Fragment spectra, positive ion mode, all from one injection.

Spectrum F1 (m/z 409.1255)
{"data": [[409.1245, 1000, "precursor"], [391.3347, 33], [233.0739, 28], [185.1322, 32, "C14H17+"], [147.1175, 26, "C11H15+"], [145.1006, 40, "C11H13+"], [138.0552, 27], [137.0956, 31, "C9H13O+"], [135.1163, 29, "C10H15+"], [133.1010, 34, "C10H13+"], [125.0960, 31, "C8H13O+"], [121.1010, 31, "C9H13+"], [109.1009, 44, "C8H13+"], [108.0442, 98], [107.0855, 44, "C8H11+"], [95.0855, 62, "C7H11+"], [81.0699, 56, "C6H9+"], [69.0703, 32, "C5H9+"]]}
Call: Tentative composition C21H22NaO7+. (p = 0.56). RT = 6.2 min

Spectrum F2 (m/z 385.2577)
{"data": [[367.2991, 161], [317.2054, 168], [241.1439, 158, "C13H21O4+"], [203.1278, 424, "C10H19O4+"], [139.1116, 548, "C9H15O+"], [127.1115, 474, "C8H15O+"], [121.1011, 523, "C9H13+"], [109.1012, 317, "C8H13+"], [97.1011, 180, "C7H13+"], [97.0648, 138, "C6H9O+"], [95.0855, 459, "C7H11+"], [93.0700, 289, "C7H9+"], [83.0856, 169, "C6H11+"], [81.0702, 375, "C6H9+"], [79.0544, 137, "C6H7+"], [69.0701, 196, "C5H9+"], [67.0545, 235, "C5H7+"], [57.0704, 1000, "C4H9+"]]}
Call: Tentative composition C21H37O6+. (p = 0.67). RT = 6.2 min

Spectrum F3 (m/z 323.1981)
{"data": [[267.1353, 54, "C11H24O5P+ (loss of C4H8)"], [211.0728, 195, "C7H16O5P+"], [193.0622, 39], [155.0103, 144, "C3H8O5P+"], [136.9997, 1000, "C3H6O4P+"], [109.0049, 36]]}
Call: [M+H]+ of C15H31O5P, probably butyl 3-dibutoxyphosphorylpropanoate, CCCCOC(=O)CCP(=O)(OCCCC)OCCCC. Class: Organic phosphonic acids and derivatives. (p = 0.73). RT = 6.2 min.
Candidates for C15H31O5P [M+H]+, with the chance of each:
- butyl 3-dibutoxyphosphorylpropanoate, CCCCOC(=O)CCP(=O)(OCCCC)OCCCC 73%
- other 27%

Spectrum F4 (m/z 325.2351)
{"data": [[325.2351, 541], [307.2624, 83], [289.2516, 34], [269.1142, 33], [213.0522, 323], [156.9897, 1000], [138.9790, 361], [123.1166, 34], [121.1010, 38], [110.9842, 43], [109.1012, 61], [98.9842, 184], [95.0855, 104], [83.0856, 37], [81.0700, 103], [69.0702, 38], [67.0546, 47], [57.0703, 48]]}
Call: Tentative composition C17H34NaO4+. RT = 6.3 min

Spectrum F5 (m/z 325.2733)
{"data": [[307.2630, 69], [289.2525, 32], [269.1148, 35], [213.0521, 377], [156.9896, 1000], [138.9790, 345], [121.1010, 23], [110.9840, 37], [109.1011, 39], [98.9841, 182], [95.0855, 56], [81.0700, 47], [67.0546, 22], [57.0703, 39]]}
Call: Ion C20H37O3+, likely [M+H]+ of C20H36O3; structure open. Much of the strong signal is not assigned to this ion. RT = 6.3 min

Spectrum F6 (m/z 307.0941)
{"data": [[307.0939, 660, "precursor"], [289.1769, 53], [165.0909, 107, "C10H13O2+"], [163.0752, 1000, "C10H11O2+"], [151.0750, 48, "C9H11O2+"], [149.0595, 140, "C9H9O2+"], [123.0802, 71, "C8H11O+"], [121.1008, 57, "C9H13+"], [109.1011, 103], [107.0852, 59, "C8H11+"], [105.0697, 51, "C8H9+"], [105.0334, 479, "C7H5O+"], [95.0855, 157, "C7H11+"], [93.0698, 70, "C7H9+"], [81.0700, 146, "C6H9+"], [71.0857, 64, "C5H11+"], [69.0701, 47, "C5H9+"], [67.0545, 97, "C5H7+"]]}
Call: Ion C17H16NaO4+, likely [M+Na]+ of C17H16O4; structure open. (p = 0.90). RT = 6.3 min.
Candidates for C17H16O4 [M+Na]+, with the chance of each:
- CC(COC(=O)c1ccccc1)OC(=O)c1ccccc1 47%
- 3-benzoyloxypropyl benzoate, O=C(OCCCOC(=O)c1ccccc1)c1ccccc1 14%
- other 39%

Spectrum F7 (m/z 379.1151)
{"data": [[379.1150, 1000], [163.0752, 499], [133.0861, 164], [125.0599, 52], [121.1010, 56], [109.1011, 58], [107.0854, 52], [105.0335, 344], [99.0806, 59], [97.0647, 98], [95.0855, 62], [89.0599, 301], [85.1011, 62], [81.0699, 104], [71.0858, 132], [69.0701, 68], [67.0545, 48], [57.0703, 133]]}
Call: Candidate ion formulas, none certain: C15H24O9P+ 0.68; C20H20NaO6+ 0.22. Top candidate: [M+H]+ of C15H23O9P. If C15H24O9P+: assigned ions: 163.0752 C10H11O2+, 133.0861 C6H13O3+, 125.0599 C7H9O2+, 121.1010 C9H13+, 109.1011 C8H13+, 107.0854 C8H11+, 105.0335 C7H5O+, 99.0806 C6H11O+, 97.0647 C6H9O+, 95.0855 C7H11+, 89.0599 C4H9O2+, 85.1011 C6H13+, 81.0699 C6H9+, 71.0858 C5H11+, 69.0701 C5H9+, 67.0545 C5H7+, 57.0703 C4H9+. RT = 6.3 min

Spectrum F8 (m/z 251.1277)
{"data": [[223.0756, 32], [169.1585, 31], [167.0847, 43, "C13H11+ (loss of CH8O4)"], [135.1164, 41, "C10H15+"], [133.0647, 1000, "C9H9O+"], [123.0805, 33], [121.1014, 47, "C9H13+"], [109.1015, 63, "C8H13+"], [107.0855, 45, "C8H11+"], [105.0701, 48, "C8H9+"], [95.0855, 111, "C7H11+"], [93.0699, 41, "C7H9+"], [81.0700, 110, "C6H9+"], [71.0858, 49, "C5H11+"], [69.0702, 56, "C5H9+"], [67.0545, 47, "C5H7+"], [57.0704, 44, "C4H9+"], [55.0548, 50, "C4H7+"]]}
Call: Ion C14H19O4+, likely [M+H]+ of C14H18O4; structure open. (p = 0.71). RT = 6.3 min

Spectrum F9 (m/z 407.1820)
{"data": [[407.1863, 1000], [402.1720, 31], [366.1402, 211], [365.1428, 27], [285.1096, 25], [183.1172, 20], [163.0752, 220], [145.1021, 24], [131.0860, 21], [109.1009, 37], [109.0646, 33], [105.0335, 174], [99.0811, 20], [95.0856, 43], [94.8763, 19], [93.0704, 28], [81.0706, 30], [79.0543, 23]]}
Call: Low-mass fragments fit 131.0860 C10H11+, 109.1009 C8H13+, 109.0646 C7H9O+, 95.0856 C7H11+, 93.0704 C7H9+, 79.0543 C6H7+. RT = 6.4 min

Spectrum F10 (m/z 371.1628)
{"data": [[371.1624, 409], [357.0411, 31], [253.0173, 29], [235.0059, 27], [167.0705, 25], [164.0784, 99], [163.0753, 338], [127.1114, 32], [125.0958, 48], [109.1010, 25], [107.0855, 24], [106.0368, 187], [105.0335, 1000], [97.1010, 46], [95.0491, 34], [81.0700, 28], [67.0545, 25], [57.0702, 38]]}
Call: Candidate ion formulas, none certain: C17H27N2O5S+ 0.10. RT = 6.4 min

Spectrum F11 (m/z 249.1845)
{"data": [[249.1848, 1000, "precursor"], [231.2100, 39], [197.0110, 39], [193.1221, 679, "C12H17O2+ (loss of C4H8)"], [149.0601, 24], [137.0957, 45, "C9H13O+"], [137.0596, 103, "C8H9O2+"], [133.1009, 33, "C10H13+"], [119.0853, 23], [109.0648, 27], [105.0700, 23], [105.0334, 27], [95.0855, 36, "C7H11+"], [93.0699, 27], [81.0699, 25], [71.0857, 24], [67.0545, 19], [57.0703, 191, "C4H9+"]]}
Call: [M+H]+ of C16H24O2; best candidate, uncertain: 3',5'-Bis(tert-butyl)-4'-hydroxyacetophenone, CC(=O)c1cc(C(C)(C)C)c(O)c(C(C)(C)C)c1. (p = 0.62). RT = 6.4 min.
Candidates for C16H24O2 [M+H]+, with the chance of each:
- 3',5'-Bis(tert-butyl)-4'-hydroxyacetophenone, CC(=O)c1cc(C(C)(C)C)c(O)c(C(C)(C)C)c1 62%
- other 38%

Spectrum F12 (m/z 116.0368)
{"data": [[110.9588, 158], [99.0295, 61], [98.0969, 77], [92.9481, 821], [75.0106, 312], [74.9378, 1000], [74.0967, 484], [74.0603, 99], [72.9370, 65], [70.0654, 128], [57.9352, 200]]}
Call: Unassigned. RT = 6.4 min

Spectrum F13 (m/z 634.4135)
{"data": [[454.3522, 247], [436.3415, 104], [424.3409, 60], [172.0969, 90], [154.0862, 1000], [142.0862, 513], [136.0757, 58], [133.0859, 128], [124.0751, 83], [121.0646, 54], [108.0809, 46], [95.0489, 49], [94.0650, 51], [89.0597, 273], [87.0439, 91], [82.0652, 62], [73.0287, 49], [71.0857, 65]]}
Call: Low-mass fragments fit 172.0969 C8H14NO3+, 154.0862 C8H12NO2+, 142.0862 C7H12NO2+, 136.0757 C8H10NO+, 133.0859 C6H13O3+, 121.0646 C8H9O+, 94.0650 C6H8N+, 89.0597 C4H9O2+, 87.0439 C4H7O2+, 82.0652 C5H8N+, 71.0857 C5H11+. Possible markers: 89.0597 (polyethylene glycol unit). RT = 6.4 min

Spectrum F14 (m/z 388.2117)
{"data": [[370.2943, 352], [353.2924, 395], [340.2843, 423], [269.2497, 227], [163.0752, 248, "C10H11O2+"], [118.0496, 525, "C4H8NO3+"], [114.0548, 478, "C5H8NO2+"], [102.0549, 716, "C4H8NO2+"], [97.1009, 148, "C7H13+"], [86.0600, 475, "C4H8NO+"], [84.0444, 1000, "C4H6NO+"], [83.0855, 266, "C6H11+"], [81.0701, 216, "C6H9+"], [74.0604, 366, "C3H8NO+"], [72.0447, 450, "C3H6NO+"], [69.0702, 211, "C5H9+"], [57.0704, 201, "C4H9+"], [56.0501, 158, "C3H6N+"]]}
Call: Tentative composition C22H30NO5+. A better scan would help confirm this. (p = 0.75). RT = 6.4 min

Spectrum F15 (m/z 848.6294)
{"data": [[233.1743, 55, "C12H25O4+"], [175.1326, 131, "C9H19O3+"], [117.0909, 403, "C6H13O2+"], [115.0753, 52, "C6H11O2+"], [99.0803, 29], [59.0496, 1000, "C3H7O+"], [57.0340, 77, "C3H5O+"]]}
Call: [M+NH4]+ of C42H86O15, probably CC(O)COC(C)COC(C)COC(C)COC(C)COC(C)COC(C)COC(C)COC(C)COC(C)COC(C)COC(C)COC(C)COC(C)CO. Class: Organooxygen compounds. (p = 0.80). RT = 6.4 min.
Candidates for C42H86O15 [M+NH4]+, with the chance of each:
- CC(O)COC(C)COC(C)COC(C)COC(C)COC(C)COC(C)COC(C)COC(C)COC(C)COC(C)COC(C)COC(C)COC(C)CO 80%
- other 20%

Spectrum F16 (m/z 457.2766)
{"data": [[457.2764, 1000, "precursor"], [291.1590, 108], [265.1432, 49], [247.1328, 28, "C15H19O3+"], [149.0597, 115, "C9H9O2+"], [135.0440, 16, "C8H7O2+"], [129.0694, 14, "C10H9+"], [125.0959, 42, "C8H13O+"], [107.0854, 17, "C8H11+"], [105.0334, 92, "C7H5O+"], [99.0804, 47, "C6H11O+"], [97.1011, 41, "C7H13+"], [95.0853, 14, "C7H11+"], [91.0541, 14, "C7H7+"], [83.0856, 18, "C6H11+"], [71.0858, 36, "C5H11+"], [69.0701, 17, "C5H9+"], [55.0547, 22, "C4H7+"]]}
Call: [M+Na]+ of C22H42O8; best candidate, uncertain: Bis[2-(2-butoxyethoxy)ethyl] hexandioate, CCCCOCCOCCOC(=O)CCCCC(=O)OCCOCCOCCCC. Another ion of the same compound would help confirm this. (p = 0.57). RT = 6.4 min

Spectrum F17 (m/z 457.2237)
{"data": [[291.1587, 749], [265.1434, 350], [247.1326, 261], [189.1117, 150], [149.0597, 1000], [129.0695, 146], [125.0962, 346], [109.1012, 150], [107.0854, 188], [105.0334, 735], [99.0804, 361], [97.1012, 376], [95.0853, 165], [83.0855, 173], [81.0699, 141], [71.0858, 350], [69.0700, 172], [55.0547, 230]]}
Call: Low-mass fragments fit 129.0695 C10H9+, 125.0962 C8H13O+, 109.1012 C8H13+, 107.0854 C8H11+, 99.0804 C6H11O+, 97.1012 C7H13+, 95.0853 C7H11+, 83.0855 C6H11+, 81.0699 C6H9+, 71.0858 C5H11+, 69.0700 C5H9+, 55.0547 C4H7+. Candidate ion formulas, none certain: C23H37O7S+ 0.21. RT = 6.4 min

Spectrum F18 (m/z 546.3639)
{"data": [[291.2322, 64, "C19H31O2+"], [247.2039, 62], [177.1123, 197, "C8H17O4+"], [165.0908, 73, "C10H13O2+"], [147.0802, 77, "C10H11O+"], [133.0858, 566, "C6H13O3+"], [131.0700, 92, "C6H11O3+"], [124.0807, 61], [121.0647, 229, "C8H9O+"], [102.0676, 118], [89.0597, 1000, "C4H9O2+"], [87.0441, 368, "C4H7O2+"], [85.1013, 117, "C6H13+"], [80.0546, 187], [73.0649, 85, "C4H9O+"], [73.0287, 205, "C3H5O2+"], [71.0858, 401, "C5H11+"], [57.0704, 195, "C4H9+"]]}
Call: Ion C28H52NO9+, likely [M+NH4]+ of C28H48O9; structure open. (p = 0.73). RT = 6.5 min

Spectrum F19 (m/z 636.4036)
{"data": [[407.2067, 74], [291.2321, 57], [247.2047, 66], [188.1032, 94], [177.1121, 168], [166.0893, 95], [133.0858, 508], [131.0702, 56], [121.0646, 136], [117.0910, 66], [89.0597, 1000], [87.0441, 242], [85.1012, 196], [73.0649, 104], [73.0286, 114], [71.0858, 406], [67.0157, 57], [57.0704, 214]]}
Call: Low-mass fragments fit 133.0858 C6H13O3+, 131.0702 C6H11O3+, 121.0646 C8H9O+, 117.0910 C6H13O2+, 89.0597 C4H9O2+, 87.0441 C4H7O2+, 85.1012 C6H13+, 73.0649 C4H9O+, 73.0286 C3H5O2+, 71.0858 C5H11+, 57.0704 C4H9+. Possible markers: 133.0858 (polyethylene glycol unit), 89.0597 (polyethylene glycol unit). RT = 6.5 min

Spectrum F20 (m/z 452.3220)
{"data": [[331.1519, 73], [317.1955, 364], [273.1693, 134], [261.1342, 90], [255.1588, 202], [217.1071, 306, "C10H17O5+"], [173.0808, 147, "C8H13O4+"], [163.1327, 894, "C8H19O3+ (piece *OCCOCCOCCCC)"], [157.0859, 156, "C8H13O3+"], [155.0702, 956, "C8H11O3+"], [145.1223, 754, "C8H17O2+ (piece *CCOCCOCCCC)"], [111.0443, 122, "C6H7O2+"], [107.0704, 245, "C4H11O3+"], [101.0960, 134, "C6H13O+ (piece *CCOCCCC)"], [89.0597, 1000, "C4H9O2+"], [83.0854, 65, "C6H11+"], [57.0703, 151, "C4H9+ (piece *CCCC)"], [55.0547, 98, "C4H7+"]]}
Call: [M+NH4]+ of C22H42O8, probably Bis[2-(2-butoxyethoxy)ethyl] hexandioate, CCCCOCCOCCOC(=O)CCCCC(=O)OCCOCCOCCCC. (p = 0.70). RT = 6.5 min.
Candidates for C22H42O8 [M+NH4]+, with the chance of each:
- Bis[2-(2-butoxyethoxy)ethyl] hexandioate, CCCCOCCOCCOC(=O)CCCCC(=O)OCCOCCOCCCC 70%
- other 30%

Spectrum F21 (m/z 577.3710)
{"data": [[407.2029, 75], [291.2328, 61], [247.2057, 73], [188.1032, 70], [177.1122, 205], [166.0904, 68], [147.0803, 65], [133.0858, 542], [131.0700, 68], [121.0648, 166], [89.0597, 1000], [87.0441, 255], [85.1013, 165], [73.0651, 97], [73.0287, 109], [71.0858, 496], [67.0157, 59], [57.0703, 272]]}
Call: Low-mass fragments fit 133.0858 C6H13O3+, 131.0700 C6H11O3+, 121.0648 C8H9O+, 89.0597 C4H9O2+, 87.0441 C4H7O2+, 85.1013 C6H13+, 73.0651 C4H9O+, 73.0287 C3H5O2+, 71.0858 C5H11+, 57.0703 C4H9+. Possible markers: 133.0858 (polyethylene glycol unit), 89.0597 (polyethylene glycol unit). Candidate ion formulas, none certain: C31H54NaO8+ 0.26. RT = 6.5 min

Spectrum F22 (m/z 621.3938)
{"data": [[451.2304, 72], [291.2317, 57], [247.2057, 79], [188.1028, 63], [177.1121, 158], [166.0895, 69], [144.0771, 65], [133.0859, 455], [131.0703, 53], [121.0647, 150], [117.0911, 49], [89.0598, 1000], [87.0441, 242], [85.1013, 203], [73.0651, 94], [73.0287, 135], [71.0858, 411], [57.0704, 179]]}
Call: Low-mass fragments fit 144.0771 C5H10N3O2+, 133.0859 C6H13O3+, 131.0703 C6H11O3+, 121.0647 C8H9O+, 89.0598 C4H9O2+, 87.0441 C4H7O2+, 85.1013 C6H13+, 73.0651 C4H9O+, 73.0287 C3H5O2+, 71.0858 C5H11+, 57.0704 C4H9+. Possible markers: 133.0859 (polyethylene glycol unit), 89.0598 (polyethylene glycol unit). RT = 6.5 min

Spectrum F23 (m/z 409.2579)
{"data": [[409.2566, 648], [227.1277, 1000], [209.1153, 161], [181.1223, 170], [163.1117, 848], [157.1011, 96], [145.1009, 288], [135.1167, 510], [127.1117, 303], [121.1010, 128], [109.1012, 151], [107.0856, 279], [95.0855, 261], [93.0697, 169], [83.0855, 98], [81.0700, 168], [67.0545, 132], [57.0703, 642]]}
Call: Candidate ion formulas, none certain: C23H37O6+ 0.85. If C23H37O6+: fragments: 227.1277 C12H19O4+, 181.1223 C11H17O2+, 163.1117 C11H15O+, 157.1011 C12H13+, 145.1009 C11H13+, 135.1167 C10H15+, 127.1117 C8H15O+, 121.1010 C9H13+, 109.1012 C8H13+, 107.0856 C8H11+, 95.0855 C7H11+, 93.0697 C7H9+, 83.0855 C6H11+, 81.0700 C6H9+, 67.0545 C5H7+, 57.0703 C4H9+. RT = 6.5 min

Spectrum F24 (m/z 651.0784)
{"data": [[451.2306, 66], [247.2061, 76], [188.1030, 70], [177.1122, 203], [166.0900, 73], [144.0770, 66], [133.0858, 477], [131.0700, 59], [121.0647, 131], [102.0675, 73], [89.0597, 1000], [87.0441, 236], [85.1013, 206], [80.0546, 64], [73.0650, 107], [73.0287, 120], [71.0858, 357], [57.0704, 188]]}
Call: Low-mass fragments fit 144.0770 C5H10N3O2+, 133.0858 C6H13O3+, 131.0700 C6H11O3+, 121.0647 C8H9O+, 89.0597 C4H9O2+, 87.0441 C4H7O2+, 85.1013 C6H13+, 73.0650 C4H9O+, 73.0287 C3H5O2+, 71.0858 C5H11+, 57.0704 C4H9+. Possible markers: 133.0858 (polyethylene glycol unit), 89.0597 (polyethylene glycol unit). RT = 6.5 min

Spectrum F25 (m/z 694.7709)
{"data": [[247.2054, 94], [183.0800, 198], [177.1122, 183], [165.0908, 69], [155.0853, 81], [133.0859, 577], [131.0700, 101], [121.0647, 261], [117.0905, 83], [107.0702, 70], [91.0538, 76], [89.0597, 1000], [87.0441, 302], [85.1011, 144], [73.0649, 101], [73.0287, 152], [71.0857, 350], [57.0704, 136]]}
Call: Low-mass fragments fit 155.0853 C12H11+, 133.0859 C6H13O3+, 131.0700 C6H11O3+, 121.0647 C8H9O+, 117.0905 C6H13O2+, 107.0702 C4H11O3+, 91.0538 C7H7+, 89.0597 C4H9O2+, 87.0441 C4H7O2+, 85.1011 C6H13+, 73.0649 C4H9O+, 73.0287 C3H5O2+, 71.0857 C5H11+, 57.0704 C4H9+. Possible markers: 133.0859 (polyethylene glycol unit), 89.0597 (polyethylene glycol unit). RT = 6.5 min

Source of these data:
Acquired on: Q Exactive
Method: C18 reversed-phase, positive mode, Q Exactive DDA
Run type: blank
Dataset: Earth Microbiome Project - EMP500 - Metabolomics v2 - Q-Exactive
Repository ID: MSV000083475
